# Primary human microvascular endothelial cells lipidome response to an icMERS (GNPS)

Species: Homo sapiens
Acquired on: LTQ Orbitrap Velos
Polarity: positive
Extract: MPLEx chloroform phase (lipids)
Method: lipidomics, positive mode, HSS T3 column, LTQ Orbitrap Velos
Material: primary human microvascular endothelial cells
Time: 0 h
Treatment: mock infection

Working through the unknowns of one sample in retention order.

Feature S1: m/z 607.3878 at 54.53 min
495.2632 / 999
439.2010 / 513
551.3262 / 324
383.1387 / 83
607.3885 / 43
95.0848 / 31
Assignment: No annotation.

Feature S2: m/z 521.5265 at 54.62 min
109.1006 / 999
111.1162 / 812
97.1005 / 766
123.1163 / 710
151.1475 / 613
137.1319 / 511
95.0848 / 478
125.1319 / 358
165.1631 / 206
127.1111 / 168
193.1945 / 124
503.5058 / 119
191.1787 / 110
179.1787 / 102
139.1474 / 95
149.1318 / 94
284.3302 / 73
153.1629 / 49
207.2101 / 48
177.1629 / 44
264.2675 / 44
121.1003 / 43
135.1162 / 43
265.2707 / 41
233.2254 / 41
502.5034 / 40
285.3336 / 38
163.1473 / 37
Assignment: Low-mass fragments fit 165.1631 C12H21+, 151.1475 C11H19+, 149.1318 C11H17+, 139.1474 C10H19+, 137.1319 C10H17+, 127.1111 C8H15O+, 125.1319 C9H17+, 123.1163 C9H15+, 111.1162 C8H15+, 109.1006 C8H13+, 97.1005 C7H13+, 95.0848 C7H11+.

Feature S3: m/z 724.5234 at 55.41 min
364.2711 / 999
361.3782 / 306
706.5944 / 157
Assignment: Unassigned.

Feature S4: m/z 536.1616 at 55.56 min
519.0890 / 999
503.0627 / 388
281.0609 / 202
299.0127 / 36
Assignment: Likely siloxane background ion. This scan alone may not settle the call. Estimated probability 0.93.

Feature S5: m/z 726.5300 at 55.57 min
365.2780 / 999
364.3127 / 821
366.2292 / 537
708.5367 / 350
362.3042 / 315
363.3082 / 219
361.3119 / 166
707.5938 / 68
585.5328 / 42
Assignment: Tentative composition C41H75NO7P+. What was isolated is the M+2 isotope of that ion.

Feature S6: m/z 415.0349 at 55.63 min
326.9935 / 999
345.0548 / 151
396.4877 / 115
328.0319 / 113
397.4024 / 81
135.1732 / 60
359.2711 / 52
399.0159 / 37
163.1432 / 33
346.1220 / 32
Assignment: Likely inorganic or metal-containing ion. This scan alone may not settle the call. Estimated probability 0.78.

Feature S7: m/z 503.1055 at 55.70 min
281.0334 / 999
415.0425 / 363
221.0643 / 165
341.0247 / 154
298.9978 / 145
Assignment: Likely siloxane background ion. This scan alone may not settle the call. Estimated probability 0.93.

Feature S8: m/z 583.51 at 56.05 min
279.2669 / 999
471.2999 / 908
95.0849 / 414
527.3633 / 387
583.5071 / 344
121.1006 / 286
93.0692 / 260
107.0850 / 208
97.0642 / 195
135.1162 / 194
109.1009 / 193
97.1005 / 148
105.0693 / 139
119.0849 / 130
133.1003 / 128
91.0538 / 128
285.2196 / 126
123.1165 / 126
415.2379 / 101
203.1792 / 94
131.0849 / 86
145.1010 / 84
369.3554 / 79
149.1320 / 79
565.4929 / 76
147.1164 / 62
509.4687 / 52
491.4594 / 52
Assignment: Low-mass fragments fit 149.1320 C11H17+, 147.1164 C11H15+, 145.1010 C11H13+, 135.1162 C10H15+, 133.1003 C10H13+, 131.0849 C10H11+, 123.1165 C9H15+, 121.1006 C9H13+, 119.0849 C9H11+, 109.1009 C8H13+, 107.0850 C8H11+, 105.0693 C8H9+, 97.1005 C7H13+, 97.0642 C6H9O+, 95.0849 C7H11+, 93.0692 C7H9+, 91.0538 C7H7+.

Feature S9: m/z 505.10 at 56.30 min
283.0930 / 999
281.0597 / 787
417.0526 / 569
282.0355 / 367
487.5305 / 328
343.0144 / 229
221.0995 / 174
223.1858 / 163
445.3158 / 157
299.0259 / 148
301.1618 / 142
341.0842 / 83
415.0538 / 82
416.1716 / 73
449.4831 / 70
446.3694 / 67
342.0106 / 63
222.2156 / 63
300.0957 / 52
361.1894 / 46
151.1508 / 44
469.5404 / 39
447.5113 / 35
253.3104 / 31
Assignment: Likely siloxane background ion. This scan alone may not settle the call. Estimated probability 0.86.

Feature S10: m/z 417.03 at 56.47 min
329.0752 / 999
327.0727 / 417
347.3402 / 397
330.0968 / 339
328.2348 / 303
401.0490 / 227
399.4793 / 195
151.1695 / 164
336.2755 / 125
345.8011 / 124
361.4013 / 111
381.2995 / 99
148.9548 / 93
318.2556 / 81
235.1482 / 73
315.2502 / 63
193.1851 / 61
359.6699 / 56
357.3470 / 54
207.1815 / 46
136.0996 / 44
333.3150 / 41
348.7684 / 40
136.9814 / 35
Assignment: Likely inorganic or metal-containing ion. This scan alone may not settle the call. Estimated probability 0.78.

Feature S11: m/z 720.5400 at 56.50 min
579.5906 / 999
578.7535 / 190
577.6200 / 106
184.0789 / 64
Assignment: Tentative composition C39H77NO8P+. Likely class: Glycerophospholipids. What was isolated is the M+2 isotope of that ion. Estimated probability 0.89.

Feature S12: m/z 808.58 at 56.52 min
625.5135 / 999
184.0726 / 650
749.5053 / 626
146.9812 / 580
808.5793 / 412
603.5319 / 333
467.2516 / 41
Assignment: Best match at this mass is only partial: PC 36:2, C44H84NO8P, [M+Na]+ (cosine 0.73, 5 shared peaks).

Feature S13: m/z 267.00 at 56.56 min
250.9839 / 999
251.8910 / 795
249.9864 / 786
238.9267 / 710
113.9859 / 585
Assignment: Likely inorganic or metal-containing ion. Estimated probability 0.65.

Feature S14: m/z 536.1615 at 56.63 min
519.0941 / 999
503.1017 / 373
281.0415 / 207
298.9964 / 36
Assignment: Likely siloxane background ion. This scan alone may not settle the call. Estimated probability 0.93.

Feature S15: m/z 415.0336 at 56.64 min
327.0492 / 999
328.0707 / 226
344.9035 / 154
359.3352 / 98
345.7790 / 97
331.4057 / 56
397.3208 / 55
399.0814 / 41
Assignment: Likely inorganic or metal-containing ion. This scan alone may not settle the call. Estimated probability 0.78.

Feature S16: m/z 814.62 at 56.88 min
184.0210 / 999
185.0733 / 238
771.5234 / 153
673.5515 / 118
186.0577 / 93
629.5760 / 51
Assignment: Tentative composition C46H87NO8P+. What was isolated is the M+2 isotope of that ion.

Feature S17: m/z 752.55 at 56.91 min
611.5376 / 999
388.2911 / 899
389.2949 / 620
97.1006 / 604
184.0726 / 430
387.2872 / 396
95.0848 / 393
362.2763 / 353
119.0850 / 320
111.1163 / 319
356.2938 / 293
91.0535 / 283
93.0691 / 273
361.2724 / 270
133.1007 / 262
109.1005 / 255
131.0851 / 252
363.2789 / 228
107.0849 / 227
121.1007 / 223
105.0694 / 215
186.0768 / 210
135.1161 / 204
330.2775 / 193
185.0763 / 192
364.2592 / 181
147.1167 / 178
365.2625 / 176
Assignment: Low-mass fragments fit 147.1167 C11H15+, 135.1161 C10H15+, 133.1007 C10H13+, 131.0851 C10H11+, 121.1007 C9H13+, 119.0850 C9H11+, 111.1163 C8H15+, 109.1005 C8H13+, 107.0849 C8H11+, 105.0694 C8H9+, 97.1006 C7H13+, 95.0848 C7H11+, 93.0691 C7H9+, 91.0535 C7H7+. Often a marker: 91.0535 (benzyl or tropylium); isomers are possible.

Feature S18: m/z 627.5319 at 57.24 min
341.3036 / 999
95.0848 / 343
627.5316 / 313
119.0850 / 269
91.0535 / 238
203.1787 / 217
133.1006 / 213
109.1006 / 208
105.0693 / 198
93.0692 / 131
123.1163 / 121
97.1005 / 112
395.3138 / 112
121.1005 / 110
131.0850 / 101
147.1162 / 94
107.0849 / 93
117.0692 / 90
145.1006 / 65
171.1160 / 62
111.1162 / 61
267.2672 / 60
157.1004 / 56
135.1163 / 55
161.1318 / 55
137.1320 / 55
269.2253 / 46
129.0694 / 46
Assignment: Low-mass fragments fit 171.1160 C13H15+, 161.1318 C12H17+, 157.1004 C12H13+, 147.1162 C11H15+, 145.1006 C11H13+, 137.1320 C10H17+, 135.1163 C10H15+, 133.1006 C10H13+, 131.0850 C10H11+, 123.1163 C9H15+, 121.1005 C9H13+, 119.0850 C9H11+, 117.0692 C9H9+, 111.1162 C8H15+, 109.1006 C8H13+, 107.0849 C8H11+, 105.0693 C8H9+, 97.1005 C7H13+, 95.0848 C7H11+, 93.0692 C7H9+, 91.0535 C7H7+. Often a marker: 91.0535 (benzyl or tropylium); isomers are possible.

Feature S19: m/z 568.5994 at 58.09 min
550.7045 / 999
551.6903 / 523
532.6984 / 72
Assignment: Likely inorganic or metal-containing ion. Estimated probability 0.80.
